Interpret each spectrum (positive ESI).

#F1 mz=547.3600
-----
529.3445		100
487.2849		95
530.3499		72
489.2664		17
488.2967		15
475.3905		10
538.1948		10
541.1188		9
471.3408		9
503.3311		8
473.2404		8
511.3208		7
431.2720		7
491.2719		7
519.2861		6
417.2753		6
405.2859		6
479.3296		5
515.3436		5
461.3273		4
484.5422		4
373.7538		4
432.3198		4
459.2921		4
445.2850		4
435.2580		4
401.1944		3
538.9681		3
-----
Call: Tentative composition C30H52NaO7+. Observed at 5.5 min.

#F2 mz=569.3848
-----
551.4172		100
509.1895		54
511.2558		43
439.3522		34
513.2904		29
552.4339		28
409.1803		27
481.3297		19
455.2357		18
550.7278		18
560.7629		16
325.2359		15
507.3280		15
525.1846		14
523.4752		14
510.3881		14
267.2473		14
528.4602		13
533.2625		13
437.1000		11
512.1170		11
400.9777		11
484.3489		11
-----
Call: Tentative composition C30H58NaO6S+. Another ion of the same compound would help confirm this. Observed at 16.9 min.

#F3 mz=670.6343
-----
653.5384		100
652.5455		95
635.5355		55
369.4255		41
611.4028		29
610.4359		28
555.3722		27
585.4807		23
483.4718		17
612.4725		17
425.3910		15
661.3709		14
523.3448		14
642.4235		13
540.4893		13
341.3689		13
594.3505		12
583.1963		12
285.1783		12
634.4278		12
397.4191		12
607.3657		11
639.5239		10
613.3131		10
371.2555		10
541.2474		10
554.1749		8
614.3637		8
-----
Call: Tentative composition C41H84NO5+. This scan alone may not settle the call. Observed at 25.8 min.

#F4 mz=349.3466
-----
349.3467		100 [C24H45O+ (precursor)]
331.3366		21 [C24H43+]
97.1010		12 [C7H13+]
95.0854		10 [C7H11+]
109.1012		9 [C8H13+]
111.1168		9 [C8H15+]
123.1170		6 [C9H15+]
135.1171		5 [C10H15+]
149.1327		4 [C11H17+]
121.1013		4 [C9H13+]
137.1327		4 [C10H17+]
125.1326		3 [C9H17+]
163.1484		2 [C12H19+]
151.1484		2 [C11H19+]
111.0806		2 [C7H11O+]
177.1640		1 [C13H21+]
261.2583		1 [C19H33+]
165.1638		1 [C12H21+]
233.2272		1 [C17H29+]
125.0963		1 [C8H13O+]
97.0647		1 [C6H9O+]
191.1789		1 [C14H23+]
275.2730		1 [C20H35+]
219.2106		1 [C16H27+]
107.0858		1 [C8H11+]
265.2531		1 [C18H33O+]
247.2424		1 [C18H31+]
205.1952		1 [C15H25+]
-----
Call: Probably FA 24:1, C24H46O2, as [M+H-H2O]+. Observed at 16.3 min.

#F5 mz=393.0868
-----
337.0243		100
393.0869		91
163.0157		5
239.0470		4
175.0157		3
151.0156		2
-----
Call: Candidate ion formulas, none certain: C15H23O8P2+, score 0.42; C20H19NaO5P+, score 0.09. Neutral losses: C4H8 to 337.0243. Observed at 4.8 min.

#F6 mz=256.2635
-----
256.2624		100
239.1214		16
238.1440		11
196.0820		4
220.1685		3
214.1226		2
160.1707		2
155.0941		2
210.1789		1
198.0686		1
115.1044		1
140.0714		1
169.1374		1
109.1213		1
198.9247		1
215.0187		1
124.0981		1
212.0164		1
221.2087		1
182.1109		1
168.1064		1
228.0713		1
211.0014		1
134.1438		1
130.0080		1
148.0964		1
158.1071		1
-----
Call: Tentative composition C16H34NO+. Observed at 8.9 min.

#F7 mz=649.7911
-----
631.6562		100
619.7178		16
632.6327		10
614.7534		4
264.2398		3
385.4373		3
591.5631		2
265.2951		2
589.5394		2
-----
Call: Likely inorganic or metal-containing ion. Observed at 24.0 min.

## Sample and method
Mass spectrometer: LTQ Velos ETD
Run type: pooled QC
Method: lipidomics LC-MS/MS positive mode
Project: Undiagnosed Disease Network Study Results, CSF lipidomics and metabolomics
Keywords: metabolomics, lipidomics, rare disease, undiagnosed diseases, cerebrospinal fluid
